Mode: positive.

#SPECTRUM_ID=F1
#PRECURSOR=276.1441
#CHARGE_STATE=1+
88.0399=5 <C3H6NO2+>
95.0860=6 <C7H11+>
116.0345=100 <C4H6NO3+>
117.0379=4
132.0657=5 <C5H10NO3+>
140.1070=14 <C8H14NO+>
162.0397=59 <C5H8NO5+>
197.1172=4 <C11H17O3+ loss of CH5NO3>
230.1386=7 <C11H20NO4+ loss of CH2O2>
232.1544=5 <C11H22NO4+ loss of CO2>
END
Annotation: Ion formula probably C12H22NO6+. Estimated probability 0.69. RT = 108 s

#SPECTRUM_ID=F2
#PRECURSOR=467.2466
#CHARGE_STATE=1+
163.0752=3 <C10H11O2+>
167.0702=5 <C9H11O3+>
177.0674=11
195.0784=2
195.1044=3
213.1121=7 <C11H17O4+>
232.0706=4
273.0649=9
287.1492=3
467.2463=100 <C19H40NaO11+ (precursor)>
END
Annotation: C19H40NaO11+; most likely C19H40O11 as [M+Na]+. No structure assigned. Another ion of the same compound would help confirm this. Estimated probability 0.87. RT = 123 s

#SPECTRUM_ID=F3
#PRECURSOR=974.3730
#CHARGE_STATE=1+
115.0392=7 <C5H7O3+>
153.0545=10 <C8H9O3+>
185.0807=100 <C9H13O4+>
186.0841=9
194.0573=7
197.0808=7 <C10H13O4+>
209.0807=22 <C11H13O4+>
227.0912=15 <C11H15O5+>
281.1017=17 <C14H17O6+>
498.1491=7 <C36H20NO2+>
END
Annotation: Ion formula probably C40H64NO26+. Estimated probability 0.67. RT = 112 s

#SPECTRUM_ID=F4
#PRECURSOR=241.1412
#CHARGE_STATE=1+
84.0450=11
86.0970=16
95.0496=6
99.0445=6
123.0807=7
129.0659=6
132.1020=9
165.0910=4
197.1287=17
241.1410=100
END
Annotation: Low-mass fragments fit 86.0970 C5H12N+. Possible markers: 86.0970 (leucine or isoleucine immonium). RT = 115 s

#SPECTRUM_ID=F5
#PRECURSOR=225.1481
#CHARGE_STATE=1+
99.0445=100 <C5H7O2+>
107.0859=41 <C8H11+>
121.1014=47 <C9H13+>
123.0806=96
127.0755=62 <C7H11O2+ loss of C6H10O>
133.1012=45 <C10H13+ loss of C3H8O3>
149.0961=51 <C10H13O+ loss of C3H8O2>
151.1117=47 <C10H15O+ loss of C3H6O2>
207.1411=58
209.1535=60
END
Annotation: C13H21O3+; most likely C13H20O3 as [M+H]+. No structure assigned. Estimated probability 0.86. RT = 132 s

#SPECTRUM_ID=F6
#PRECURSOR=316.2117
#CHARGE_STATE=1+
81.0705=5 <C6H9+>
102.0918=100 <C5H12NO+>
103.0950=7
115.0392=5 <C5H7O3+>
123.1170=22 <C9H15+>
194.0574=13
197.0808=10
209.0808=10
263.0912=7
316.2117=50 <C16H30NO5+ (precursor)>
END
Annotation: C16H30NO5+; most likely C16H29NO5 as [M+H]+. No structure assigned. This scan alone may not settle the call. Estimated probability 0.85. RT = 109 s.
Possible structures for C16H29NO5 [M+H]+ (probability): 9% COC(=O)CCC(=O)OCCN1C(C)(C)CC(O)CC1(C)C; 3% CC1(C)CC(OC(=O)CCCC(=O)O)CC(C)(C)N1CCO (in silico); 88% not listed

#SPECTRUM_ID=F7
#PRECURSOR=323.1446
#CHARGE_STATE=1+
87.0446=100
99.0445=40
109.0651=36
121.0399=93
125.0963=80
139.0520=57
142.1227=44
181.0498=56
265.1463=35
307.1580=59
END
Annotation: Low-mass fragments fit 109.0651 C7H9O+, 99.0445 C5H7O2+, 87.0446 C4H7O2+. RT = 132 s

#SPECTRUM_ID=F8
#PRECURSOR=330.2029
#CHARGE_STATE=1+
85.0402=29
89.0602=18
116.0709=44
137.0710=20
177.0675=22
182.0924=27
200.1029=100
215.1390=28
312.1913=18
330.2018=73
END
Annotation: Ranked ion formulas (unconfirmed): C15H28N3O5+, score 0.82. If right, neutral C15H27N3O5, [M+H]+. Assuming C15H28N3O5+: main product ions: 312.1913 C15H26N3O4+, 215.1390 C10H19N2O3+, 200.1029 C8H14N3O3+, 182.0924 C8H12N3O2+, 137.0710 C7H9N2O+, 116.0709 C5H10NO2+, 89.0602 C4H9O2+, 85.0402 C3H5N2O+. RT = 113 s

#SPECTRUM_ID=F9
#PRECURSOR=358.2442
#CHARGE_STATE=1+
86.0970=19
89.0602=76 <C4H9O2+>
103.0758=100 <C5H11O2+ from *CCOCCOC>
133.0860=53 <C6H13O3+>
144.1038=11
147.1016=41 <C7H15O3+ from *CCOCCOCCOC>
172.0605=15 <C7H10NO4+>
177.1123=17 <C8H17O4+>
207.0292=8
341.2167=38 <C15H33O8+ loss of NH3>
END
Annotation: Likely COCCOCCOCCOCCOCCOCCOCCO (C15H32O8, [M+NH4]+). Likely class: Organooxygen compounds. Estimated probability 0.74. RT = 131 s.
Possible structures for C15H32O8 [M+NH4]+ (probability): 74% COCCOCCOCCOCCOCCOCCOCCO; 26% not listed

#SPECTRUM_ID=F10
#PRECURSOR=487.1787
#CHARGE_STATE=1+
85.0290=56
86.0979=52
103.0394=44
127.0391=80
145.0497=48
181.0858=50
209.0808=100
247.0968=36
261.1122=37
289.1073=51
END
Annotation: Low-mass fragments fit 127.0391 C6H7O3+, 103.0394 C4H7O3+, 85.0290 C4H5O2+. RT = 122 s

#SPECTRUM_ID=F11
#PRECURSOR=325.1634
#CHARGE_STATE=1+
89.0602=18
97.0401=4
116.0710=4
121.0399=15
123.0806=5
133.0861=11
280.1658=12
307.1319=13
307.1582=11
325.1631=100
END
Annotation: Ion formula probably C15H26NaO6+. This scan alone may not settle the call. RT = 119 s

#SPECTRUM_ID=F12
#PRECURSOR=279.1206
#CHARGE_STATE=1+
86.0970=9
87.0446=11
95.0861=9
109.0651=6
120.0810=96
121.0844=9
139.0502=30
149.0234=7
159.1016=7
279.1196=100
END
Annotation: Low-mass fragments fit 120.0810 C8H10N+, 109.0651 C7H9O+, 95.0861 C7H11+, 87.0446 C4H7O2+, 86.0970 C5H12N+. Possible markers: 120.0810 (phenylalanine immonium). RT = 123 s

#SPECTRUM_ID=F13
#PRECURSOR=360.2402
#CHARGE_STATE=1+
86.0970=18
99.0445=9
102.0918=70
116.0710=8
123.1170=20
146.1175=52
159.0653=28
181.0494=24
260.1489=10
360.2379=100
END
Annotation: Low-mass fragments fit 123.1170 C9H15+, 116.0710 C5H10NO2+, 102.0918 C5H12NO+, 99.0445 C5H7O2+, 86.0970 C5H12N+. Possible markers: 86.0970 (leucine or isoleucine immonium). RT = 123 s

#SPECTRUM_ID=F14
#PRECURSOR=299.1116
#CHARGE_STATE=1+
89.0603=88 <C4H9O2+>
133.0861=58 <C6H13O3+>
192.0780=29 <C11H12O3+•>
194.0574=100 <C10H10O4+•>
197.0809=54 <C10H13O4+>
209.0807=45 <C11H13O4+ loss of C3H6O3>
251.0914=43 <C13H15O5+ loss of CH4O2>
263.0912=64 <C14H15O5+ loss of 2 H2O>
283.1751=49
299.1147=49 <C14H19O7+ (precursor)>
END
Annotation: C14H19O7+; most likely C14H18O7 as [M+H]+. No structure assigned. Estimated probability 0.81. RT = 108 s

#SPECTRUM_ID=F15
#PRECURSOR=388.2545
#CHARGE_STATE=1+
86.0970=6
87.0446=5 <C4H7O2+>
89.0603=100 <C4H9O2+ from *CCOCCO>
123.0442=6 <C7H7O2+>
133.0860=72 <C6H13O3+ from *CCOCCOCCO>
134.0893=5
137.0961=7 <C9H13O+>
177.1122=21 <C8H17O4+ from *CCOCCOCCOCCO>
371.2273=32 <C16H35O9+ loss of NH3>
372.2316=7
END
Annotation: Likely Octaethylene glycol, OCCOCCOCCOCCOCCOCCOCCOCCO (C16H34O9, [M+NH4]+). Likely class: Organooxygen compounds. Estimated probability 0.88. RT = 126 s.
Possible structures for C16H34O9 [M+NH4]+ (probability): 88% Octaethylene glycol, OCCOCCOCCOCCOCCOCCOCCOCCO; 12% not listed

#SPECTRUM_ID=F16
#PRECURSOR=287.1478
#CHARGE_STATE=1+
85.0402=22
107.0495=29 <C7H7O+>
123.0443=19 <C7H7O2+>
135.0805=15 <C9H11O+>
163.0753=54
167.0703=100 <C9H11O3+>
168.0736=11
177.0675=9
195.1016=39 <C11H15O3+ loss of C3H8O3>
213.1120=38 <C11H17O4+ loss of C3H6O2>
END
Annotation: C14H23O6+; most likely C14H22O6 as [M+H]+. No structure assigned. Estimated probability 0.87. RT = 124 s.
Possible structures for C14H22O6 [M+H]+ (probability): 14% COc1cc(CCCO)cc(OC)c1OC(CO)CO; 86% not listed

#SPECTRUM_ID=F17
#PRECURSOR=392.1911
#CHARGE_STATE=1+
107.0495=10 <C7H7O+>
135.0804=7 <C9H11O+>
149.0234=63 <C8H5O3+>
150.0268=10
163.0754=36 <C10H11O2+>
167.0703=65 <C9H11O3+>
168.0737=7
195.1016=34 <C11H15O3+>
213.1122=100 <C11H17O4+>
214.1156=14
END
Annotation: [M+NH4]+ of C17H26O9; a weak lead is Dihydrosyringin, COc1cc(CCCO)cc(OC)c1OC1OC(CO)C(O)C(O)C1O or something close to it. Likely class: Organooxygen compounds. Estimated probability 0.62. RT = 109 s.
Possible structures for C17H26O9 [M+NH4]+ (probability): 62% Dihydrosyringin, COc1cc(CCCO)cc(OC)c1OC1OC(CO)C(O)C(O)C1O; 38% not listed

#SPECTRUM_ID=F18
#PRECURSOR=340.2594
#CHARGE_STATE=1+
96.0812=22 <C6H10N+>
113.1076=11 <C6H13N2+>
114.0916=27 <C6H12NO+>
209.1648=55 <C12H21N2O+>
210.1678=9
226.1914=6 <C12H24N3O+>
227.1752=25 <C12H23N2O2+>
322.2487=100 <C18H32N3O2+ loss of H2O>
323.2519=25
340.2592=94 <C18H34N3O3+ (precursor)>
END
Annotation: [M+H]+ of C18H33N3O3; best candidate, uncertain: O=C1CCCCCNC(=O)CCCCCNC(=O)CCCCCN1. Estimated probability 0.52. RT = 120 s.
Possible structures (probability): 52% O=C1CCCCCNC(=O)CCCCCNC(=O)CCCCCN1 as [M+H]+; 4% 6-[6-(6-aminohexanoylamino)hexanoylamino]hexanoic acid, NCCCCCC(=O)NCCCCCC(=O)NCCCCCC(=O)O as [M+H-H2O]+; 44% not listed

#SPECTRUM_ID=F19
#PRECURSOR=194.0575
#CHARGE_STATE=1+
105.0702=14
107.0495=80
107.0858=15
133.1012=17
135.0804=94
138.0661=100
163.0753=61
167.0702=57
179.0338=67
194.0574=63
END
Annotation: Low-mass fragments fit 138.0661 C6H8N3O+. RT = 112 s

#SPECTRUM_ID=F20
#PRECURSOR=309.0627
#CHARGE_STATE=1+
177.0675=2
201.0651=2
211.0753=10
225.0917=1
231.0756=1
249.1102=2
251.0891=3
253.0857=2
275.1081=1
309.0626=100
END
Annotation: Composition C9H20NaO6P2+; not identified further. Another ion of the same compound would help confirm this. RT = 118 s

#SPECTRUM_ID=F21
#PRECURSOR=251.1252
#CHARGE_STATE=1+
93.0704=5 <C7H9+>
99.0445=7 <C5H7O2+>
107.0496=6 <C7H7O+>
109.0651=7 <C7H9O+>
121.0399=24
173.0960=8 <C12H13O+ loss of H7NaO3>
175.1117=5 <C12H15O+ loss of H5NaO3>
187.1142=6
233.1207=5
251.1252=100 <C12H20NaO4+ (precursor)>
END
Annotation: C12H20NaO4+; most likely C12H20O4 as [M+Na]+. No structure assigned. Estimated probability 0.92. RT = 131 s

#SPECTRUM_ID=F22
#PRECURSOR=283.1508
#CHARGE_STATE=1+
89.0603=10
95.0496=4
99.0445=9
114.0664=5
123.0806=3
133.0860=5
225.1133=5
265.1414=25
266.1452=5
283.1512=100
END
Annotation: Mass differences fit H2O to 265.1414. Ranked ion formulas (unconfirmed): C11H19N6O3+, score 0.61. If right, neutral C11H18N6O3, [M+H]+. Assuming C11H19N6O3+: fragment formulas: 265.1414 C11H17N6O2+, 114.0664 C4H8N3O+, 99.0445 C5H7O2+, 95.0496 C6H7O+. RT = 117 s

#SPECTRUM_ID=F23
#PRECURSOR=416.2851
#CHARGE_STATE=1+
89.0603=100 <C4H9O2+>
90.0635=5
133.0860=87 <C6H13O3+>
134.0894=8
177.1121=34 <C8H17O4+>
221.1381=5 <C10H21O5+>
283.1751=6 <C12H27O7+>
371.2273=64 <C16H35O9+ loss of C2H7N>
372.2309=14
416.2850=15 <C18H42NO9+ (precursor)>
END
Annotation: C18H42NO9+; most likely C18H38O9 as [M+NH4]+. No structure assigned. Likely class: Organooxygen compounds. Estimated probability 0.84. RT = 120 s.
Possible structures for C18H38O9 [M+NH4]+ (probability): 41% 3,6,9,12,15,18,21,24-octaoxahexacosan-1-ol, CCOCCOCCOCCOCCOCCOCCOCCOCCO; 59% not listed

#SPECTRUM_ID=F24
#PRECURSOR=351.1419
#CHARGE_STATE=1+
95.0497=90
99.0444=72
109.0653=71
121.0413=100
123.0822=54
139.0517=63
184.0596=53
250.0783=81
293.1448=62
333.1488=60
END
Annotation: Low-mass fragments fit 109.0653 C7H9O+, 99.0444 C5H7O2+, 95.0497 C6H7O+. RT = 132 s

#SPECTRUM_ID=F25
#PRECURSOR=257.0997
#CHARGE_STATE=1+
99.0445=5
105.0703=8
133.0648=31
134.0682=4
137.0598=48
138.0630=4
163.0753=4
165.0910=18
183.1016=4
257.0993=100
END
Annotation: Low-mass fragments fit 105.0703 C8H9+, 99.0445 C5H7O2+. Ranked ion formulas (unconfirmed): C10H18NaO6+, score 0.12. RT = 115 s

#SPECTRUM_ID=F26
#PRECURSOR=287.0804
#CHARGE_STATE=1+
81.0705=10 <C6H9+>
97.0054=19 <CH6O3P+>
99.0809=10 <C6H11O+>
111.0209=6 <C2H8O3P+>
123.0443=26 <C7H7O2+>
135.0206=7 <C4H8O3P+>
163.0389=6 <C9H7O3+>
177.0675=100 <C7H14O3P+ from *CC1(CC)COP(C)(=O)OC1>
178.0709=9
287.0806=16 <C9H21O6P2+ (precursor)>
END
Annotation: Likely CCC1(COP(C)(=O)OC)COP(C)(=O)OC1 (C9H20O6P2, [M+H]+). Likely class: Organooxygen compounds. Estimated probability 0.76. RT = 108 s.
Possible structures for C9H20O6P2 [M+H]+ (probability): 76% CCC1(COP(C)(=O)OC)COP(C)(=O)OC1; 24% not listed

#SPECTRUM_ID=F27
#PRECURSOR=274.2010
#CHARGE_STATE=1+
95.0860=12 <C7H11+>
116.0345=100
123.0443=8 <C7H7O2+>
140.1070=31
162.0397=65
197.1175=8 <C11H17O3+ loss of C3H11NO>
202.0867=8
214.1438=11 <C11H20NO3+ loss of C3H8O>
230.1388=8 <C11H20NO4+ loss of C3H8>
232.1542=11 <C11H22NO4+ loss of C3H6>
END
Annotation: Ion formula probably C14H28NO4+. This scan alone may not settle the call. Estimated probability 0.66. RT = 107 s

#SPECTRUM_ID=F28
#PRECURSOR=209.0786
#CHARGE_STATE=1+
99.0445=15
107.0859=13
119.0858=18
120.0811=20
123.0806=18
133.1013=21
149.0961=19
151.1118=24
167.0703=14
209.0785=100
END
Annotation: Low-mass fragments fit 107.0859 C8H11+, 99.0445 C5H7O2+. RT = 125 s

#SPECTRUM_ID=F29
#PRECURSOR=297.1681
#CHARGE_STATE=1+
95.0496=6 <C6H7O+>
95.0860=3 <C7H11+>
97.0652=3 <C6H9O+>
99.0445=8 <C5H7O2+>
107.0859=3 <C8H11+>
109.0651=5 <C7H9O+>
153.0910=3 <C9H13O2+>
181.0495=23
237.0282=4
297.1667=100 <C14H26NaO5+ (precursor)>
END
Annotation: Ion formula probably C14H26NaO5+. Estimated probability 0.68. RT = 130 s

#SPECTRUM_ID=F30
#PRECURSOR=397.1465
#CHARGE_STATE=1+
110.0717=3
111.0221=2
167.0702=15 <C9H11O3+>
177.0676=6
184.0731=2 <C9H12O4+•>
185.0421=4 <C6H10NaO5+>
234.0863=11 <C11H15NaO4+•>
235.0938=15 <C11H16NaO4+>
337.1749=3
397.1466=100 <C17H26NaO9+ (precursor)>
END
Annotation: C17H26NaO9+; most likely C17H26O9 as [M+Na]+. No structure assigned. This scan alone may not settle the call. Estimated probability 0.72. RT = 107 s.
Possible structures for C17H26O9 [M+Na]+ (probability): 18% Dihydrosyringin, COc1cc(CCCO)cc(OC)c1OC1OC(CO)C(O)C(O)C1O; 82% not listed

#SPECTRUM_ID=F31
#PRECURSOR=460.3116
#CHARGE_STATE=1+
87.0446=6 <C4H7O2+>
89.0603=100 <C4H9O2+>
90.0636=4
133.0860=86 <C6H13O3+>
134.0894=6
177.1121=29 <C8H17O4+>
221.1384=6 <C10H21O5+>
415.2535=37 <C18H39O10+ loss of C2H7N>
416.2571=10
460.3113=16 <C20H46NO10+ (precursor)>
END
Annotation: [M+NH4]+ of C20H42O10; best candidate, uncertain: PEG-10EO, CCOCCOCCOCCOCCOCCOCCOCCOCCOCCO. Likely class: Organooxygen compounds. Estimated probability 0.55. RT = 129 s.
Possible structures for C20H42O10 [M+NH4]+ (probability): 55% PEG-10EO, CCOCCOCCOCCOCCOCCOCCOCCOCCOCCO; 45% not listed

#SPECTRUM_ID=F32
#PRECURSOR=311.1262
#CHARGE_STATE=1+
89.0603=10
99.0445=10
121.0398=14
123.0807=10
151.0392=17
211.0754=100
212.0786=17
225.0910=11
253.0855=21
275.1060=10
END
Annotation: Mass differences fit 2 H2O to 275.1060. Low-mass fragments fit 99.0445 C5H7O2+, 89.0603 C4H9O2+. RT = 131 s

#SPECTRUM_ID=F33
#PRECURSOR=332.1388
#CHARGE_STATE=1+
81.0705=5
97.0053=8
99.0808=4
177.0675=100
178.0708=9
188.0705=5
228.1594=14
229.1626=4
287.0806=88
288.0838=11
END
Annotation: Mass differences fit C2H7N to 287.0806. RT = 116 s

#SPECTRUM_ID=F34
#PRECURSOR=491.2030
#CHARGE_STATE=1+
95.0860=16 <C7H11+>
123.0443=25 <C7H7O2+>
123.0807=12
139.0390=11 <C7H7O3+>
140.1070=100 <C8H14NO+>
158.1176=68 <C8H16NO2+>
183.1129=16 <C9H15N2O2+>
201.1234=46 <C9H17N2O3+>
261.1122=24 <C15H17O4+>
279.1225=45 <C15H19O5+>
END
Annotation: C24H31N2O9+; most likely C24H30N2O9 as [M+H]+. No structure assigned. Estimated probability 0.81. RT = 107 s

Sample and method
Species: Homo sapiens
Mass spectrometer: Q Exactive
Preparation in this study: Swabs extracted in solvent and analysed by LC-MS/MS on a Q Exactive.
Run details: material: skin swab; area: right
Project: MS Group 3 through 3
